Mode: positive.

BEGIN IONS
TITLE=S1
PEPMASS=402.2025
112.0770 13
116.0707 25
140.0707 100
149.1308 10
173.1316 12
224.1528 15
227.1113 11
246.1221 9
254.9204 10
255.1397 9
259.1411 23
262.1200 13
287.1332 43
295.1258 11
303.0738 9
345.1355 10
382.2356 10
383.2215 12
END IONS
Tentative composition C21H28N3O5+. Estimated probability 0.57. RT = 3.3 min.
Annotated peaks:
- 295.1258: C14H19N2O5+
- 255.1397: C17H19O2+
- 246.1221: C13H16N3O2+
- 173.1316: C13H17+
- 149.1308: C11H17+
- 140.0707: C7H10NO2+
- 116.0707: C5H10NO2+
- 112.0770: C6H10NO+
Candidates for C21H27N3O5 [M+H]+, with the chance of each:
- CC(=O)N1CCCC1C(=O)NC(Cc1ccccc1)C(=O)N1CCCC1C(=O)O (in silico) 11%
- none of these 89%

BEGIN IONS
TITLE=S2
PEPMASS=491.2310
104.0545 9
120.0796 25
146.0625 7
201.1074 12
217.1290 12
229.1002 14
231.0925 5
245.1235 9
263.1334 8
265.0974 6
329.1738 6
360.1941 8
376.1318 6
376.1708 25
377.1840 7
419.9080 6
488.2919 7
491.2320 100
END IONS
Tentative composition C24H35N4O5S+. Estimated probability 0.58. RT = 3.3 min.
Annotated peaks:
- 491.2320: C24H35N4O5S+ precursor
- 376.1708: C19H26N3O3S+
- 376.1318: C18H22N3O4S+
- 245.1235: C9H17N4O4+
- 217.1290: C8H17N4O3+
- 201.1074: C9H17N2OS+
- 146.0625: C6H12NOS+
- 120.0796: C8H10N+
- 104.0545: C4H10NS+

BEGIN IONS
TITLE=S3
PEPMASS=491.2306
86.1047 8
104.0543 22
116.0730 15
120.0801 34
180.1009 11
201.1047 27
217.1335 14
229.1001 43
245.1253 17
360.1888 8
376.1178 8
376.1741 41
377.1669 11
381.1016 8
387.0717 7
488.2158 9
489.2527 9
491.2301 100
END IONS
Tentative composition C24H35N4O5S+. Estimated probability 0.58. RT = 3.3 min.
Annotated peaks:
- 491.2301: C24H35N4O5S+ precursor
- 376.1178: C19H22NO5S+
- 360.1888: C19H26N3O4+
- 245.1253: C9H17N4O4+
- 217.1335: C13H17N2O+
- 201.1047: C9H17N2OS+
- 180.1009: C10H14NO2+
- 120.0801: C8H10N+
- 104.0543: C4H10NS+
Candidates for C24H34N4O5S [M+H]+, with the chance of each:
- CSCCC(N)C(=O)N1CCCC1C(=O)NC(Cc1ccccc1)C(=O)N1CCCC1C(=O)O (in silico) 11%
- none of these 89%

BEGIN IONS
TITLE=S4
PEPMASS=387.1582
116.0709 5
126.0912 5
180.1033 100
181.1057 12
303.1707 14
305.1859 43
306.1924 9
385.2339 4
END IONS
Candidate ion formulas, none certain: C17H27N2O6S+ (85% of fragment height). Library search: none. RT = 3.3 min

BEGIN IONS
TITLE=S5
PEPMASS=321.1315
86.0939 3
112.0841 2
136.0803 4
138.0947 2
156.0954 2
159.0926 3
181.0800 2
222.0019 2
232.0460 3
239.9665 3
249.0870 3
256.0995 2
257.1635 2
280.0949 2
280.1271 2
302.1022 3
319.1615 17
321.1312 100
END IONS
Ion formula C15H22NaO6+; adduct and structure open. Another ion of the same compound would help confirm this. RT = 3.0 min

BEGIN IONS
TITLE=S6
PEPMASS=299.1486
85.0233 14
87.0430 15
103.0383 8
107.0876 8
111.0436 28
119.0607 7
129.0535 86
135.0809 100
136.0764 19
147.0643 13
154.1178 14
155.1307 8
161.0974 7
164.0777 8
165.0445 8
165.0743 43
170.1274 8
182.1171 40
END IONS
Ion C15H23O6+, likely [M+H]+ of C15H22O6; structure open. A better scan would help confirm this. Estimated probability 0.91. RT = 3.0 min.
Annotated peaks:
- 165.0743: C6H13O5+
- 161.0974: C11H13O+
- 147.0643: C6H11O4+
- 135.0809: C9H11O+
- 129.0535: C6H9O3+
- 111.0436: C6H7O2+
- 103.0383: C4H7O3+
- 87.0430: C4H7O2+
Candidates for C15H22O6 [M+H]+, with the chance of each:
- Cc1ccc(C2OCC(O)C(C(O)C(O)CO)O2)cc1C 16%
- Cc1ccc(C2OC(CO)C(O)C(C(O)CO)O2)cc1C 8%
- Cc1ccc(C2OCC(O)C(C(O)C(O)CO)O2)c(C)c1 5%
- none of these 71%

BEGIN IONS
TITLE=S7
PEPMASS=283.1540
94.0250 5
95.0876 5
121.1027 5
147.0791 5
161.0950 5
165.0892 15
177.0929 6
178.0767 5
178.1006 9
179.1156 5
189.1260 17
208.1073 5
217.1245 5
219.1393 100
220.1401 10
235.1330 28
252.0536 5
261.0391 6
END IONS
Ion C15H23O5+, likely [M+H]+ of C15H22O5; structure open. Estimated probability 0.90. RT = 3.2 min.
Annotated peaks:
- 235.1330: C14H19O3+
- 219.1393: C14H19O2+
- 189.1260: C13H17O+
- 165.0892: C10H13O2+
- 161.0950: C11H13O+
- 147.0791: C10H11O+
- 121.1027: C9H13+

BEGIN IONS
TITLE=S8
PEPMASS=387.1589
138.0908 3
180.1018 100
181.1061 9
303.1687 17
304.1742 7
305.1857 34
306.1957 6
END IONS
Candidate ion formulas, none certain: C17H27N2O6S+ (92% of fragment height). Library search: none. RT = 3.2 min

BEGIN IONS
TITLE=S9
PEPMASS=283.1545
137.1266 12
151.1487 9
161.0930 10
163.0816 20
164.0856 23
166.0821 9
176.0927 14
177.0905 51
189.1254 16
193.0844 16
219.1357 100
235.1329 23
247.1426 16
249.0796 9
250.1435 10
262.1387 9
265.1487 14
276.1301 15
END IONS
Ion C15H23O5+, likely [M+H]+ of C15H22O5; structure open. Estimated probability 0.80. RT = 3.2 min.
Annotated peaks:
- 235.1329: C14H19O3+
- 219.1357: C14H19O2+
- 193.0844: C11H13O3+
- 189.1254: C13H17O+
- 177.0905: C11H13O2+
- 151.1487: C11H19+

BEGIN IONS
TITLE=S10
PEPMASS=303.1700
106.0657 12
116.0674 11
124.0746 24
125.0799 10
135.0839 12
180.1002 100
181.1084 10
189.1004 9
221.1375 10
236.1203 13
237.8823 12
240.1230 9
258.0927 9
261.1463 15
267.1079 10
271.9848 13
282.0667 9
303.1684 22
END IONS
Ion C17H23N2O3+, likely [M+H]+ of C17H22N2O3; structure open. A better scan would help confirm this. Estimated probability 0.77. RT = 3.2 min.
Annotated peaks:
- 303.1684: C17H23N2O3+ precursor
- 261.1463: C16H21O3+
- 189.1004: C11H13N2O+
- 180.1002: C10H14NO2+
- 124.0746: C7H10NO+
- 106.0657: C7H8N+

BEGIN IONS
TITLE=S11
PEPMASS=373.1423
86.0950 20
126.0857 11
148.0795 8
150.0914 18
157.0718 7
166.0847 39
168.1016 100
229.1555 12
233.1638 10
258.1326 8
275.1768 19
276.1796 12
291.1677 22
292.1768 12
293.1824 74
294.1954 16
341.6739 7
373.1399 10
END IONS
Fragments with one fitting formula: 86.0950 C5H12N+. Possible markers: 86.0950 (leucine or isoleucine immonium). No formula scored well. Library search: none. RT = 3.0 min

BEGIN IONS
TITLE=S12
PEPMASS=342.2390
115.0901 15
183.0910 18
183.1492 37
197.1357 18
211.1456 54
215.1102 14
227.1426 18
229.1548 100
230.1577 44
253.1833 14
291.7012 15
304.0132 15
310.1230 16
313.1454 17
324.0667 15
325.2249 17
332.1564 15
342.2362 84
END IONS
Ion formula C17H32N3O4+; adduct and structure open. A better scan would help confirm this. RT = 3.1 min

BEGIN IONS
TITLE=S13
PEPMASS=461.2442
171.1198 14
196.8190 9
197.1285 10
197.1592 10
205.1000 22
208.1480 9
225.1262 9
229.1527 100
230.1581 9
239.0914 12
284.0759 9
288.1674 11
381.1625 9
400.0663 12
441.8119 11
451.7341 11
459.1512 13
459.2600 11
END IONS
Ion C20H37N4O6S+, likely [M+H]+ of C20H36N4O6S; structure open. Class: Carboxylic acids and derivatives. A better scan would help confirm this. Estimated probability 0.92. RT = 3.0 min.
Annotated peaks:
- 381.1625: C17H25N4O4S+
- 229.1527: C11H21N2O3+
- 208.1480: C8H22N3OS+
- 197.1285: C10H17N2O2+
- 171.1198: C10H19S+
Candidates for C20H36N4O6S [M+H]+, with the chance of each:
- CCC(C)C(NC(=O)C1CCCN1C(=O)C(CCSC)NC(=O)C(N)C(C)O)C(=O)O (in silico) 11%
- CSCCC(NC(=O)C(N)C(C)O)C(=O)N1CCCC1C(=O)NC(CC(C)C)C(=O)O (in silico) 5%
- none of these 84%

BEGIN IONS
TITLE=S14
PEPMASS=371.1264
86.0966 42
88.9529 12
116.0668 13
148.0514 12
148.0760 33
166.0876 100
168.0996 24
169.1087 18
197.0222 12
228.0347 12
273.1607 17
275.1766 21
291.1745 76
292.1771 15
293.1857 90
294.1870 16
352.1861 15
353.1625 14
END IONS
Fragments with one fitting formula: 86.0966 C5H12N+. Possible markers: 86.0966 (leucine or isoleucine immonium). No formula scored well. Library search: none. RT = 3.0 min

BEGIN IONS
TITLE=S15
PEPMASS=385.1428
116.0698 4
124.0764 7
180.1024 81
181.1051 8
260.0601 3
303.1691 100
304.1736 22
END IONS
Tentative composition C17H25N2O6S+. A better scan would help confirm this. Estimated probability 0.69. RT = 3.2 min.
Annotated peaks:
- 303.1691: C17H23N2O3+
- 180.1024: C10H14NO2+
- 124.0764: C7H10NO+
- 116.0698: C5H10NO2+

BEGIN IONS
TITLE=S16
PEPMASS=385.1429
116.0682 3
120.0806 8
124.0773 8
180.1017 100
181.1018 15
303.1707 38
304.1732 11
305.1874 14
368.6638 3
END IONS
Tentative composition C17H25N2O6S+. A better scan would help confirm this. Estimated probability 0.67. RT = 3.2 min.
Annotated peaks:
- 305.1874: C17H25N2O3+
- 303.1707: C17H23N2O3+
- 180.1017: C10H14NO2+
- 124.0773: C7H10NO+
- 120.0806: C8H10N+

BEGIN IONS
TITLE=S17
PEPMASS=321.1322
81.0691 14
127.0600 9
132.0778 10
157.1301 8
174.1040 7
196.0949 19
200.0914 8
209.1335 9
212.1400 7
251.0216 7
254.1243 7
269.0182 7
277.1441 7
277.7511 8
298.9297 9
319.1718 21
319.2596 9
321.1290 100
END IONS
Ion formula C15H22NaO6+; adduct and structure open. Another ion of the same compound would help confirm this. RT = 3.1 min

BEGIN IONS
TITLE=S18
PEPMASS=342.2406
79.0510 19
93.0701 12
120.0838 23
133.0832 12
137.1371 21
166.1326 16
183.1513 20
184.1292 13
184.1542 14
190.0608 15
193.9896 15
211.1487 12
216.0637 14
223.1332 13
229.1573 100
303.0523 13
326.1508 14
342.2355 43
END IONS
[M+H]+ of C17H31N3O4; probably diprotin A, CCC(C)C(N)C(=O)N1CCCC1C(=O)NC(C(=O)O)C(C)CC or a near isomer. A better scan would help confirm this. Estimated probability 0.82. RT = 3.2 min.
Annotated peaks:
- 342.2355: C17H32N3O4+ precursor
- 229.1573: C16H21O+
- 223.1332: C13H19O3+
- 211.1487: C16H19+
- 166.1326: C9H16N3+
- 93.0701: C7H9+
Candidates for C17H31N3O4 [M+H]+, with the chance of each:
- diprotin A, CCC(C)C(N)C(=O)N1CCCC1C(=O)NC(C(=O)O)C(C)CC 26%
- Leu-Pro-Ile, CCC(C)C(NC(=O)C1CCCN1C(=O)C(N)CC(C)C)C(=O)O 5%
- Ile-Pro-Leu, CCC(C)C(N)C(=O)N1CCCC1C(=O)NC(CC(C)C)C(=O)O 3%
- Leu-Pro-Leu, CC(C)CC(N)C(=O)N1CCCC1C(=O)NC(CC(C)C)C(=O)O 3%
- none of these 63%

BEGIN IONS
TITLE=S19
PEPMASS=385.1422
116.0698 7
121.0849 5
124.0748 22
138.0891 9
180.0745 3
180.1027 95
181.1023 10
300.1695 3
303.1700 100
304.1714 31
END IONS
Fragments with one fitting formula: 121.0849 C5H13O3+, 116.0698 C5H10NO2+. No formula scored well. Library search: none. RT = 3.1 min

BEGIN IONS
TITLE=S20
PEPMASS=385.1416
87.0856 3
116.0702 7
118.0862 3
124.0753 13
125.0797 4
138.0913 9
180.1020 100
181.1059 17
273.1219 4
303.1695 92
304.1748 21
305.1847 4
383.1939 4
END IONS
Tentative composition C17H25N2O6S+. A better scan would help confirm this. Estimated probability 0.68. RT = 3.2 min.
Annotated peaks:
- 303.1695: C17H23N2O3+
- 273.1219: C15H17N2O3+
- 180.1020: C10H14NO2+
- 138.0913: C8H12NO+
- 124.0753: C7H10NO+
- 116.0702: C5H10NO2+

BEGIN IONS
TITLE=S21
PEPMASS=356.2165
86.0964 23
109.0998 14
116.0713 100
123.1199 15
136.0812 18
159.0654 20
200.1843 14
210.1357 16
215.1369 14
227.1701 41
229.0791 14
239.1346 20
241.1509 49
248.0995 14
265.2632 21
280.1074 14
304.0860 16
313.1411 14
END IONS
Tentative composition C17H30N3O5+. A better scan would help confirm this. RT = 3.1 min

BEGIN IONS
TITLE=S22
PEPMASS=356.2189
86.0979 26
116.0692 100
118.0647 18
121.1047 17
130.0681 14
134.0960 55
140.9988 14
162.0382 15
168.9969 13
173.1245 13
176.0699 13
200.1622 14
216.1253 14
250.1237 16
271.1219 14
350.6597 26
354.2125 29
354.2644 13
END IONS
Tentative composition C17H30N3O5+. A better scan would help confirm this. Estimated probability 0.81. RT = 3.1 min.
Annotated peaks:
- 200.1622: C11H22NO2+
- 176.0699: C10H10NO2+
- 162.0382: C5H8NO5+
- 134.0960: C9H12N+
- 118.0647: C8H8N+
- 116.0692: C5H10NO2+
- 86.0979: C5H12N+

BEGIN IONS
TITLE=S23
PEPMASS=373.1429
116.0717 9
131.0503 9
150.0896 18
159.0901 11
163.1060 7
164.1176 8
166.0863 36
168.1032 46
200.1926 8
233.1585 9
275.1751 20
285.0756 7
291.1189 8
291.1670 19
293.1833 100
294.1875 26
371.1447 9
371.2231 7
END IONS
Neutral losses: SO3 to 293.1833. Fragments with one fitting formula: 163.1060 C6H15N2O3+, 116.0717 C5H10NO2+. Candidate ion formulas, none certain: C16H25N2O6S+ (76% of fragment height). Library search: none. RT = 3.1 min

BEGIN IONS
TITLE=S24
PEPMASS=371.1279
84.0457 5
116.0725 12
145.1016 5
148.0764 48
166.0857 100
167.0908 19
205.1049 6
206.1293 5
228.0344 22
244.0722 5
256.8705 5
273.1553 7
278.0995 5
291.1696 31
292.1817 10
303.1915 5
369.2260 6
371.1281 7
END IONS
Neutral losses: SO3 to 291.1696. Candidate ion formulas, none certain: C16H23N2O6S+ (77% of fragment height). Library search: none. RT = 3.0 min

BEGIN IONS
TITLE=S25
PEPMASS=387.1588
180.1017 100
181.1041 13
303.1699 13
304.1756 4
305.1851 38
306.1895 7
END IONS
Candidate ion formulas, none certain: C17H27N2O6S+ (91% of fragment height). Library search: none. RT = 3.3 min

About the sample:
Source: Mus musculus
Mass spectrometer: maXis
Preparation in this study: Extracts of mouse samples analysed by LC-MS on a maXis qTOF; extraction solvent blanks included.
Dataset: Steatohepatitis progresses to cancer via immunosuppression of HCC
Tags: HCC, NAFLD, NASH
